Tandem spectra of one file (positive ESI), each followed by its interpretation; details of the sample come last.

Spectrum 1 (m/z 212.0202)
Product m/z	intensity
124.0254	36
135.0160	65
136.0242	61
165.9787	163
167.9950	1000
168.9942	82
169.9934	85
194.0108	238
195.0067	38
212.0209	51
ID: Neutral losses: H2O to 194.0108, C2H6O to 165.9787. Fragment formulas: 194.0108 C9H8NS2+, 167.9950 C7H6NS2+. [M+H]+ of C9H9NOS2, probably 2-(1,3-benzothiazol-2-ylsulfanyl)ethanol, OCCSc1nc2ccccc2s1. Likely class: Benzothiazoles. It comes off at 4.1 min.
Ranked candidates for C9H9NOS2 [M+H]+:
2-(1,3-benzothiazol-2-ylsulfanyl)ethanol, OCCSc1nc2ccccc2s1 0.73
1-(1,3-benzothiazol-2-ylsulfanyl)ethanol, CC(O)Sc1nc2ccccc2s1 0.03
2-(2,1-benzothiazol-3-ylsulfanyl)ethanol, OCCSc1snc2ccccc12 0.03
something else 0.21

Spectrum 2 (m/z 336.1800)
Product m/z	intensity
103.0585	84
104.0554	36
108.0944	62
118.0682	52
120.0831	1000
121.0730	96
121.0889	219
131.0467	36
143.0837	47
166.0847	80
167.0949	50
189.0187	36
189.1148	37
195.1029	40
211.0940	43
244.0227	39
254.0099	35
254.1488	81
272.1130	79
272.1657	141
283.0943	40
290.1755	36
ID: Neutral losses: CH2O2 + H2O to 272.1657. Fragment formulas: 272.1657 C17H22NO2+, 195.1029 C11H15O3+, 166.0847 C9H12NO2+, 143.0837 C11H11+. Ion C18H26NO5+, likely [M+H]+ of C18H25NO5; structure open. Some main peaks are unassigned, so the spectrum may be mixed. It comes off at 4.1 min.

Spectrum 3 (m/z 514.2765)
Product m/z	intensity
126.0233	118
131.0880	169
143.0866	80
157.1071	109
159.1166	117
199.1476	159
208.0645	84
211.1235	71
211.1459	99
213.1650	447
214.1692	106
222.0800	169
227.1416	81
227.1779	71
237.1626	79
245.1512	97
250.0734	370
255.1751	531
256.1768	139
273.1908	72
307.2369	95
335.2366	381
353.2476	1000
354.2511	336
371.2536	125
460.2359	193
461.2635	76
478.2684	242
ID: Ion C26H44NO7S+, likely [M+H]+ of C26H43NO7S; structure open. Likely class: Steroids and steroid derivatives. A better scan would help confirm this. It comes off at 4.2 min.

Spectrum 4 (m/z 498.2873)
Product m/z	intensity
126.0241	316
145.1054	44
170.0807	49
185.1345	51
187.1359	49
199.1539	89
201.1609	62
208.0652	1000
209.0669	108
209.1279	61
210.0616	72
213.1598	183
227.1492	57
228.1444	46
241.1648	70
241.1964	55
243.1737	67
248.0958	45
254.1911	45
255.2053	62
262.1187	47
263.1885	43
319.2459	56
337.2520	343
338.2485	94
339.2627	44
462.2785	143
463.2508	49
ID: Main product ions: 463.2508 C26H39O5S+, 337.2520 C24H33O+, 243.1737 C17H23O+, 208.0652 C7H14NO4S+, 185.1345 C11H21S+, 170.0807 C8H12NO3+. Ion C26H44NO6S+, likely [M+H]+ of C26H43NO6S; structure open. Likely class: Steroids and steroid derivatives. It comes off at 4.3 min.

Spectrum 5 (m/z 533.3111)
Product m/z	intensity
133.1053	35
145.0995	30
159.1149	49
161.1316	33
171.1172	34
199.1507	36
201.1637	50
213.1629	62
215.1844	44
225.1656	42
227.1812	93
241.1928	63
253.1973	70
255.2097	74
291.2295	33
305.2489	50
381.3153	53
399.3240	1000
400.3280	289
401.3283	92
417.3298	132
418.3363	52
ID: Fragment formulas: 255.2097 C19H27+, 253.1973 C16H29S+, 241.1928 C18H25+, 213.1629 C16H21+. Ion formula C27H49O8S+; adduct and structure open. Some main peaks are unassigned, so the spectrum may be mixed. It comes off at 4.8 min.

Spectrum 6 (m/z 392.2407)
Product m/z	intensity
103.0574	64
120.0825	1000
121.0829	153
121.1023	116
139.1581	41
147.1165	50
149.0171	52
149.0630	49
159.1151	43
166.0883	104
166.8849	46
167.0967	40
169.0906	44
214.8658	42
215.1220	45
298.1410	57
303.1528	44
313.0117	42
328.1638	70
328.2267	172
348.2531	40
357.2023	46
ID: Neutral losses: CH2O2 + H2O to 328.2267. Fragment formulas: 328.2267 C21H30NO2+, 121.1023 C9H13+. Ion C22H34NO5+, likely [M+H]+ of C22H33NO5; structure open. Some main peaks are unassigned, so the spectrum may be mixed. It comes off at 5.1 min.

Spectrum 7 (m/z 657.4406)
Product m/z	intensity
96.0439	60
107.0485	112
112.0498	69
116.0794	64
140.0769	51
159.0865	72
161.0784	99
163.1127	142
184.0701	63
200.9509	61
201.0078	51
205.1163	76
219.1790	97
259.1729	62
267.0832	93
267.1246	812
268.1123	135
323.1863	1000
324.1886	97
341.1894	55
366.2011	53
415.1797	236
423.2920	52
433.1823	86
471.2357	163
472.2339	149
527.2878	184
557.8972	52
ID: Fragments: 471.2357 C27H35O7+, 323.1863 C18H27O5+, 267.1246 C14H19O5+. [M+H]+ of C39H60O8; best candidate, uncertain: CC(C)(C)c1cc(CCC(=O)OCC(CO)(CO)COC(=O)CCc2cc(C(C)(C)C)c(O)c(C(C)(C)C)c2)cc(C(C)(C)C)c1O. Likely class: Benzene and substituted derivatives. It comes off at 7.4 min.
Ranked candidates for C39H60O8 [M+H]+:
CC(C)(C)c1cc(CCC(=O)OCC(CO)(CO)COC(=O)CCc2cc(C(C)(C)C)c(O)c(C(C)(C)C)c2)cc(C(C)(C)C)c1O 0.60
CC(C)(C)c1cc(CCC(=O)OCC(C)(COC(=O)CCc2cc(C(C)(C)C)c(O)c(C(C)(C)C)c2)C(O)O)cc(C(C)(C)C)c1O 0.07
something else 0.33

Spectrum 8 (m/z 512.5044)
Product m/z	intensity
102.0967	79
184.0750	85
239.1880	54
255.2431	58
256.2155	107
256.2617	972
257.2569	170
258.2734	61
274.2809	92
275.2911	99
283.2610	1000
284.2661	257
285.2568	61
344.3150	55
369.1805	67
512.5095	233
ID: Ion formula C32H66NO3+; adduct and structure open. A better scan would help confirm this. It comes off at 7.5 min.

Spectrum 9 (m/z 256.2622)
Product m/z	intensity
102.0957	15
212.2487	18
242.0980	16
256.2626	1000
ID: Best ion formula, uncertain: C16H34NO+. It comes off at 8.5 min.

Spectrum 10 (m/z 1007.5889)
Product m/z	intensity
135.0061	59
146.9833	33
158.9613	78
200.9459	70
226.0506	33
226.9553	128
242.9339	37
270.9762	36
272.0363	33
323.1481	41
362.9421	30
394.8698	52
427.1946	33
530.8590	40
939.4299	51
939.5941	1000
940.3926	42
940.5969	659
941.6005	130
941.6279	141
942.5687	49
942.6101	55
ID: Best ion formula, uncertain: C52H89NaO15P+. Another ion of the same compound would help confirm this. It comes off at 8.6 min.

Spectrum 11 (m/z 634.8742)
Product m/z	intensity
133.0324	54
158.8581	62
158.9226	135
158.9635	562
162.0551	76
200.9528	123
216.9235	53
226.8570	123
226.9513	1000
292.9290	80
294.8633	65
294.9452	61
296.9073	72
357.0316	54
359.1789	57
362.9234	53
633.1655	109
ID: Likely inorganic or metal-containing ion. A better scan would help confirm this. It comes off at 9.1 min.

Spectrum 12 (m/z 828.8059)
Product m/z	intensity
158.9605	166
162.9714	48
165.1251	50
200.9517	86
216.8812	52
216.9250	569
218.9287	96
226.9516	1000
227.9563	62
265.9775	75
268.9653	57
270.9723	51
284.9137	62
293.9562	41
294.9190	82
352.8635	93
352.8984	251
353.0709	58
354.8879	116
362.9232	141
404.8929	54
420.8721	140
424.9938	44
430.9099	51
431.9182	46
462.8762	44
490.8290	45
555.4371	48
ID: Reads as salt cluster ion (C11H11O22ClNa13+). A better scan would help confirm this. It comes off at 9.7 min.

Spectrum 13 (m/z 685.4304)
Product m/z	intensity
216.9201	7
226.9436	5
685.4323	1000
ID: Ion formula C42H63NaO4P+; adduct and structure open. Another ion of the same compound would help confirm this. It comes off at 9.8 min.

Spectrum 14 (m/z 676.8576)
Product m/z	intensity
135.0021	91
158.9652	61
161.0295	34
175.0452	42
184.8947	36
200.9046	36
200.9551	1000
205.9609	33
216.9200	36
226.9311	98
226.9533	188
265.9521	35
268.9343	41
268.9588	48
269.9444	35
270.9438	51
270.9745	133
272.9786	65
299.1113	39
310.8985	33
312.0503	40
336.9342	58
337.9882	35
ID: Likely inorganic or metal-containing ion. It comes off at 10.5 min.

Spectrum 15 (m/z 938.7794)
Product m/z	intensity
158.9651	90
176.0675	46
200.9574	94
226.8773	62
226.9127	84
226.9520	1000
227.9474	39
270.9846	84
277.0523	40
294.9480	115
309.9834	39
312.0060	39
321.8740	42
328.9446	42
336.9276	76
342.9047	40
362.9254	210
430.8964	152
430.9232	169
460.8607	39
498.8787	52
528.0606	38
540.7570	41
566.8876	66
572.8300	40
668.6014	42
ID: Best ion formula, uncertain: C57H105NNaO7+. Another ion of the same compound would help confirm this. Some main peaks are unassigned, so the spectrum may be mixed. It comes off at 10.7 min.

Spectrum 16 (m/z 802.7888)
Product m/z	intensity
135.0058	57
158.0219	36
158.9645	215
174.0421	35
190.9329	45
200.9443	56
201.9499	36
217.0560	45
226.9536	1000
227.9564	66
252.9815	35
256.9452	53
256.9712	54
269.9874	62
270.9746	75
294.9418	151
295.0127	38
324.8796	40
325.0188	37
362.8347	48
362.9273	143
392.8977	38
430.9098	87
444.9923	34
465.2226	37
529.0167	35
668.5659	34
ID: Reads as salt cluster ion (C9H13O20Cl2Na11K+). It comes off at 10.7 min.

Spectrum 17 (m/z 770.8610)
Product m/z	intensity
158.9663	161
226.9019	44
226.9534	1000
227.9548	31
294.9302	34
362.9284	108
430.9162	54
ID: Reads as salt cluster ion (C11H7O18F6Na10+). It comes off at 11.8 min.

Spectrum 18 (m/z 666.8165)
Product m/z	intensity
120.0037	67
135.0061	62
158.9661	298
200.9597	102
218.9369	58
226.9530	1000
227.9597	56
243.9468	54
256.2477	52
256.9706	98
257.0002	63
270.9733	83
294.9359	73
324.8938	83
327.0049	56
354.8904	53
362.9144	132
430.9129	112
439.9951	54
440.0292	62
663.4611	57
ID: Likely inorganic or metal-containing ion. A better scan would help confirm this. It comes off at 12.0 min.

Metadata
Source given for the study: animalia
Acquired on: maXis
Preparation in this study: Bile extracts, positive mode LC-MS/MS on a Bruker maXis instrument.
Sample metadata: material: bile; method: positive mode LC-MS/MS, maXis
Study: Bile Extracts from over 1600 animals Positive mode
Tags: Bile Acids, Animals, Bile Salts
